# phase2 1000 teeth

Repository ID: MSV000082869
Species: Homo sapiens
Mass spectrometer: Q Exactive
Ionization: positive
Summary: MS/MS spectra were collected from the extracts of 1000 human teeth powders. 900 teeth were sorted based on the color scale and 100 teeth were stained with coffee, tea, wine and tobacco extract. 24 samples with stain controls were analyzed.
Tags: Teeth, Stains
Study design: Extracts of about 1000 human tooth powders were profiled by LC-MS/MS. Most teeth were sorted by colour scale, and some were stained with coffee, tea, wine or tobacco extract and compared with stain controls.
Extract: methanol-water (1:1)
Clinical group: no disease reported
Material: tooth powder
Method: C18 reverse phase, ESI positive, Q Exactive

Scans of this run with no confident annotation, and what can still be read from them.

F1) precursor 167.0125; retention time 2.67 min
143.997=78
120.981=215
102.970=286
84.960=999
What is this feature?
Reads as inorganic or metal-containing ion. Estimated probability 0.80.

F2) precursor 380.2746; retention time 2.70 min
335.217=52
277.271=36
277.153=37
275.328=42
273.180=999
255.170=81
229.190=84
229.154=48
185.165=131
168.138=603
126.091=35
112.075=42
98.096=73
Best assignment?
By mass alone: 168.138 C10H18NO+, 98.096 C6H12N+. No confident formula. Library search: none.

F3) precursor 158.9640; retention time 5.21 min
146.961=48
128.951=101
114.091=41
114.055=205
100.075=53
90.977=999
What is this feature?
Reads as inorganic or metal-containing ion. Estimated probability 0.80.

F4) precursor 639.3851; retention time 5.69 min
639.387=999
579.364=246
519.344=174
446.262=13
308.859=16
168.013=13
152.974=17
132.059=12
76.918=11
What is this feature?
Likely formula C36H56O8 ([M+Na]+, ion C36H56NaO8+). Estimated probability 0.84.
Peak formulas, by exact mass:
  519.344 C32H48NaO4+
  579.364 C34H52NaO6+ loss of C2H4O2
  639.387 C36H56NaO8+ (precursor)
Candidates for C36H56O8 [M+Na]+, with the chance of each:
  42% CC(=O)OC1CC2(C)C3CC(OC(C)=O)C4C(C)(C)C(OC(C)=O)CCC45CC35CCC2(C)C1C1(C)CCC(C(C)(C)O)O1
  14% CC(=O)OC1CC2(C)C3CC(OC(C)=O)C4C(C)(C)C(COC=O)CCC45CC35CCC2(C)C1C1(C)CCC(C(C)(C)O)O1
  44% something else

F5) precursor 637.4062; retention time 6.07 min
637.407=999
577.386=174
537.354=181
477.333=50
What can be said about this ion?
Likely formula C37H58O7 ([M+Na]+, ion C37H58NaO7+). Estimated probability 0.82.
Peak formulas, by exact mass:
  477.333 C30H46NaO3+
  537.354 C32H50NaO5+
  577.386 C35H54NaO5+ loss of C2H4O2
  637.407 C37H58NaO7+ (precursor)
Candidates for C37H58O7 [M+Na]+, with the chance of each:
  7% CC=C(C)C(=O)OC1C(OC(C)=O)C2(CO)C(O)CC3(C)C(=CCC4C5(C)CCC(O)C(C)(C)C5CCC43C)C2CC1(C)C
  3% CC(=O)OC1C(OC(=O)C=C(C)C)C(C)(C)CC2C3=CCC4C5(C)CCC(O)C(C)(C)C5CCC4(C)C3(C)CC(O)C21CO
  3% CC=C(C)C(=O)OC1C(OC(C)=O)C(C)(C)CC2C3=CCC4C5(C)CCC(O)C(C)(C)C5CCC4(C)C3(C)CC(O)C21CO (in silico)
  87% something else

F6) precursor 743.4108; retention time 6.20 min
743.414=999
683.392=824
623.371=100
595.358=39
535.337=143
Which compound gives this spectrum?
Ion formula probably C43H60NaO9+. Estimated probability 0.70.
Peak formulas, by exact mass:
  535.337 C32H48NaO5+
  595.358 C34H52NaO7+
  683.392 C41H56NaO7+ loss of C2H4O2
  743.414 C43H60NaO9+ (precursor)
Candidates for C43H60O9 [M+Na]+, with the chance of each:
  14% methyl neosartotortuate acetate, COC(=O)C12CC(=O)C(C(C)C)CC(=O)C(C)=CCCC(C)=CC(=O)C1CC(C)=C1C(OC(C)=O)CC3(C)OC3CCC3(C)OC3CCC(C)=CC12
  7% CC(=O)OC1CC(C2CCC34CC23CCC2C3(C)CCC(OC(=O)c5ccccc5)C(C)(C)C3CC(OC(C)=O)C24C)COC1C(C)(C)OC(C)=O
  79% something else

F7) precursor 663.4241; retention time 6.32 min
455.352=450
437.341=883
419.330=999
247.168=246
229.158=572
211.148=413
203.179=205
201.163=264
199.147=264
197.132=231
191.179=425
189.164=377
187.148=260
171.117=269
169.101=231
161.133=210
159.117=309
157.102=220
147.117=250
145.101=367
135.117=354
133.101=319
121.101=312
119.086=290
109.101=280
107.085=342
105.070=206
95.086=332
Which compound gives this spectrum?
Likely formula C41H58O7 ([M+H]+, ion C41H59O7+). Class: Prenol lipids. Estimated probability 0.77.
Peak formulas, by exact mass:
  95.086 C7H11+
  105.070 C8H9+
  107.085 C8H11+
  109.101 C8H13+
  119.086 C9H11+
  121.101 C9H13+
  133.101 C10H13+
  135.117 C10H15+
  145.101 C11H13+
  147.117 C11H15+
  157.102 C12H13+
  159.117 C12H15+
  161.133 C12H17+
  169.101 C13H13+
  171.117 C13H15+
  187.148 C14H19+
  189.164 C14H21+
  191.179 C14H23+
  197.132 C15H17+
  199.147 C15H19+
  201.163 C15H21+
  203.179 C15H23+
  211.148 C16H19+
  229.158 C16H21O+
  247.168 C16H23O2+
  419.330 C30H43O+
  437.341 C30H45O2+
  455.352 C30H47O3+

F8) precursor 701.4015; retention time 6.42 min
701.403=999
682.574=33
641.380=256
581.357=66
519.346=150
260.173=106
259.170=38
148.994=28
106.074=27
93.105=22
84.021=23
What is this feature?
Ion formula probably C41H58NaO8+. Estimated probability 0.87.
Peak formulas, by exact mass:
  581.357 C37H50NaO4+
  641.380 C39H54NaO6+ loss of C2H4O2
  701.403 C41H58NaO8+ (precursor)
